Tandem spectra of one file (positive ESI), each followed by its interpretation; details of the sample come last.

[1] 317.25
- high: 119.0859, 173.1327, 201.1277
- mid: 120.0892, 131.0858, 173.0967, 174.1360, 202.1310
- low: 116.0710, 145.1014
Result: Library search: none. No formula scored well. By mass alone: 116.0710 C5H10NO2+. Retention time: 28.7 min.

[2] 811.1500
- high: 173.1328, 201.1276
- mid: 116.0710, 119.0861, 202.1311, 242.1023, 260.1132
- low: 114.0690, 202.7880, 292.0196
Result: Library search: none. No formula scored well. By mass alone: 119.0861 C9H11+, 116.0710 C5H10NO2+. Retention time: 28.7 min.

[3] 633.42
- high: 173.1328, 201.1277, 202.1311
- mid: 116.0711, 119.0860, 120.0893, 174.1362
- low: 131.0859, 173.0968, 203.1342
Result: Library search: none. No formula scored well. By mass alone: 131.0859 C10H11+, 119.0860 C9H11+, 116.0711 C5H10NO2+. Retention time: 28.7 min.

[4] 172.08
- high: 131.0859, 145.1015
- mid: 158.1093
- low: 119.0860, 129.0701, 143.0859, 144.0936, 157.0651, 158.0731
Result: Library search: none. No formula scored well. Retention time: 28.7 min.

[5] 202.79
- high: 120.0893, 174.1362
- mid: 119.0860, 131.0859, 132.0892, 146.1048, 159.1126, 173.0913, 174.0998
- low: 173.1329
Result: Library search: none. No formula scored well. Retention time: 28.8 min.

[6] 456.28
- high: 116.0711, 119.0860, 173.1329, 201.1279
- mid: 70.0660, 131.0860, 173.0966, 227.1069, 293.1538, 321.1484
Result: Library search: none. No formula scored well. By mass alone: 131.0860 C10H11+, 119.0860 C9H11+, 116.0711 C5H10NO2+, 70.0660 C4H8N+. Possible markers: 70.0660 (proline immonium). Retention time: 28.8 min.

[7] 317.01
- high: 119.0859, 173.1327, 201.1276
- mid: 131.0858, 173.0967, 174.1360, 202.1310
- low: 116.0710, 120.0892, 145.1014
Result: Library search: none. No formula scored well. By mass alone: 116.0710 C5H10NO2+. Retention time: 28.8 min.

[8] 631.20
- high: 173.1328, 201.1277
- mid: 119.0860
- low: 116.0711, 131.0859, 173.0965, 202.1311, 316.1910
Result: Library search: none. No formula scored well. By mass alone: 131.0859 C10H11+, 119.0860 C9H11+. Retention time: 28.8 min.

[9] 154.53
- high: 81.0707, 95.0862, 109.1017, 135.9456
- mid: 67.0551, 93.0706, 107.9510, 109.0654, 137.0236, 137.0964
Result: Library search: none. No formula scored well. Retention time: 28.9 min.

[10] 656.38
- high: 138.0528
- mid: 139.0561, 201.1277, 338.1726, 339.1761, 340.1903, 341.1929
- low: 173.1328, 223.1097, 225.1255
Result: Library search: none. No formula scored well. Retention time: 28.9 min.

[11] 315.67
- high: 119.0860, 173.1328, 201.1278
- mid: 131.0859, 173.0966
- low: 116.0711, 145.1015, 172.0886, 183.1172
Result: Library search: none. No formula scored well. Retention time: 28.9 min.

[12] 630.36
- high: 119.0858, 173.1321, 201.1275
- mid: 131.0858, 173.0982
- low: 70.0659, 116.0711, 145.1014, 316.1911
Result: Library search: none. No formula scored well. By mass alone: 131.0858 C10H11+, 119.0858 C9H11+, 116.0711 C5H10NO2+. Retention time: 28.9 min.

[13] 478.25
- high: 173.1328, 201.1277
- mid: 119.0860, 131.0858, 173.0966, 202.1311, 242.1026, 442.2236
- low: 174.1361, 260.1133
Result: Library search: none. No formula scored well. By mass alone: 131.0858 C10H11+, 119.0860 C9H11+. Retention time: 29.0 min.

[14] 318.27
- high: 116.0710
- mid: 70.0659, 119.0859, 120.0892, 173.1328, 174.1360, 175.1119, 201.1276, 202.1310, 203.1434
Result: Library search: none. No formula scored well. By mass alone: 116.0710 C5H10NO2+, 70.0659 C4H8N+. Possible markers: 70.0659 (proline immonium). Retention time: 29.1 min.

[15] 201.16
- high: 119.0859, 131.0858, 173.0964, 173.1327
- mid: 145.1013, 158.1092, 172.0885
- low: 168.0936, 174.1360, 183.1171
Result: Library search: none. No formula scored well. Retention time: 29.1 min.

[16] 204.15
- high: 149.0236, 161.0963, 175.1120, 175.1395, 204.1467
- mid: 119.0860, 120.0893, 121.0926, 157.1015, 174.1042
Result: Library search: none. No formula scored well. By mass alone: 157.1015 C12H13+, 119.0860 C9H11+. Retention time: 29.1 min.

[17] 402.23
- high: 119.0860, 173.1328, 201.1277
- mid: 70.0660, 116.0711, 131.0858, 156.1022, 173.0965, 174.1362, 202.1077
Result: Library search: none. No formula scored well. By mass alone: 131.0858 C10H11+, 119.0860 C9H11+, 116.0711 C5H10NO2+, 70.0660 C4H8N+. Retention time: 29.1 min.

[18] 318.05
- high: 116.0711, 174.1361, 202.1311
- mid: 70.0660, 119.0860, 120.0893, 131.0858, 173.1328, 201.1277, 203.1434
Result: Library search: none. No formula scored well. By mass alone: 116.0711 C5H10NO2+, 70.0660 C4H8N+. Possible markers: 70.0660 (proline immonium). Retention time: 29.1 min.

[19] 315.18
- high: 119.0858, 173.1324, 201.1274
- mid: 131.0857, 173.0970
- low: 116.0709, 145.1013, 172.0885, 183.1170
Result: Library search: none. No formula scored well. By mass alone: 119.0858 C9H11+. Retention time: 29.2 min.

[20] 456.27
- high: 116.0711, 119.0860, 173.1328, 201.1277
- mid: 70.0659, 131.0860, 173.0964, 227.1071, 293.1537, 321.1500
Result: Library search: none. No formula scored well. By mass alone: 131.0860 C10H11+, 119.0860 C9H11+, 116.0711 C5H10NO2+, 70.0659 C4H8N+. Possible markers: 70.0659 (proline immonium). Retention time: 29.2 min.

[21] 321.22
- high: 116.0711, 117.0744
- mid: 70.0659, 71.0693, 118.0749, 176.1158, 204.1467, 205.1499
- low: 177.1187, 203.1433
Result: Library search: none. No formula scored well. By mass alone: 116.0711 C5H10NO2+, 70.0659 C4H8N+. Possible markers: 70.0659 (proline immonium). Retention time: 29.2 min.

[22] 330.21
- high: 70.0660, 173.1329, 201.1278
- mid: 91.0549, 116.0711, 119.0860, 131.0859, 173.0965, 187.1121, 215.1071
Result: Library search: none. No formula scored well. By mass alone: 119.0860 C9H11+, 116.0711 C5H10NO2+, 91.0549 C7H7+, 70.0660 C4H8N+. Possible markers: 91.0549 (benzyl or tropylium), 70.0660 (proline immonium). Retention time: 29.2 min.

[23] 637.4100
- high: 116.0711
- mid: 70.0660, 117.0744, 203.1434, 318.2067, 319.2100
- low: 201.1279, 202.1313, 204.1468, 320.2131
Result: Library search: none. No formula scored well. By mass alone: 116.0711 C5H10NO2+, 70.0660 C4H8N+. Possible markers: 70.0660 (proline immonium). Retention time: 29.3 min.

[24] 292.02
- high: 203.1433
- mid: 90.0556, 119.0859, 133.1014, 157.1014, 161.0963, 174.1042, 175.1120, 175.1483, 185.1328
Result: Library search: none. No formula scored well. By mass alone: 90.0556 C3H8NO2+. Retention time: 29.3 min.

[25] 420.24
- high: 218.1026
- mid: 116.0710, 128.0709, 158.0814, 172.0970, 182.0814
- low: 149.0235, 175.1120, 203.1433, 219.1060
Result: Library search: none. No formula scored well. By mass alone: 116.0710 C5H10NO2+. Retention time: 29.4 min.

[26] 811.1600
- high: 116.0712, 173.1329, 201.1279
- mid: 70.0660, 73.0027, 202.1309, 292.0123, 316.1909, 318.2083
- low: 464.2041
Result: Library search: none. No formula scored well. By mass alone: 116.0712 C5H10NO2+, 70.0660 C4H8N+. Possible markers: 70.0660 (proline immonium). Retention time: 29.5 min.

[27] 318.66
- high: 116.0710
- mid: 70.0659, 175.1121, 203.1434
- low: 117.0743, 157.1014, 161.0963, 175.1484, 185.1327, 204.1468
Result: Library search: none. No formula scored well. By mass alone: 116.0710 C5H10NO2+, 70.0659 C4H8N+. Possible markers: 70.0659 (proline immonium). Retention time: 29.6 min.

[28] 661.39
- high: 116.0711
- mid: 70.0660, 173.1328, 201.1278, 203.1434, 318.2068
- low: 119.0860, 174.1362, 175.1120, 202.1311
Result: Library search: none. No formula scored well. By mass alone: 119.0860 C9H11+, 116.0711 C5H10NO2+, 70.0660 C4H8N+. Possible markers: 70.0660 (proline immonium). Retention time: 29.6 min.

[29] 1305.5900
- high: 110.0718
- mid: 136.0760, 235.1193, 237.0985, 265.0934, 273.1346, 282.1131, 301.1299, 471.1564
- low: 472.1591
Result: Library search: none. No formula scored well. By mass alone: 110.0718 C5H8N3+. Possible markers: 110.0718 (histidine immonium). Retention time: 29.6 min.

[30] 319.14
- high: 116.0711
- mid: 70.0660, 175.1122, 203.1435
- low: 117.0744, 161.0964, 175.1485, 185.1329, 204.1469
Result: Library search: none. No formula scored well. By mass alone: 116.0711 C5H10NO2+, 70.0660 C4H8N+. Possible markers: 70.0660 (proline immonium). Retention time: 29.6 min.

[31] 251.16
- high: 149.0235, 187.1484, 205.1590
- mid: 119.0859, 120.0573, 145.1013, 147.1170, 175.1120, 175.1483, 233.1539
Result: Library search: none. No formula scored well. By mass alone: 119.0859 C9H11+. Retention time: 29.6 min.

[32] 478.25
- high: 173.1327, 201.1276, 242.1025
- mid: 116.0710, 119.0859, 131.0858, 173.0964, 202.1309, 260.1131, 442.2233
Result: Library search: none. No formula scored well. By mass alone: 131.0858 C10H11+, 119.0859 C9H11+, 116.0710 C5H10NO2+. Retention time: 29.7 min.

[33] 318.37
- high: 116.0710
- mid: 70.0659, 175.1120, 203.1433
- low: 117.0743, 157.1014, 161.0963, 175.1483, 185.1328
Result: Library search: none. No formula scored well. By mass alone: 116.0710 C5H10NO2+, 70.0659 C4H8N+. Possible markers: 70.0659 (proline immonium). Retention time: 29.7 min.

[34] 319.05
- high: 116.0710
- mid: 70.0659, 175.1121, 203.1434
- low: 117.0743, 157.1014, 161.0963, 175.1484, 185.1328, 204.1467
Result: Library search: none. No formula scored well. By mass alone: 116.0710 C5H10NO2+, 70.0659 C4H8N+. Possible markers: 70.0659 (proline immonium). Retention time: 29.7 min.

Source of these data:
Organism or sample type: Aspergillus aculeatus
MS platform: Q Exactive
Study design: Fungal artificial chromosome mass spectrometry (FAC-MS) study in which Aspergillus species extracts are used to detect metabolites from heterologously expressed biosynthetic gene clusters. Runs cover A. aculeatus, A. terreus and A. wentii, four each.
Title: FAC-MS A terreus
Repository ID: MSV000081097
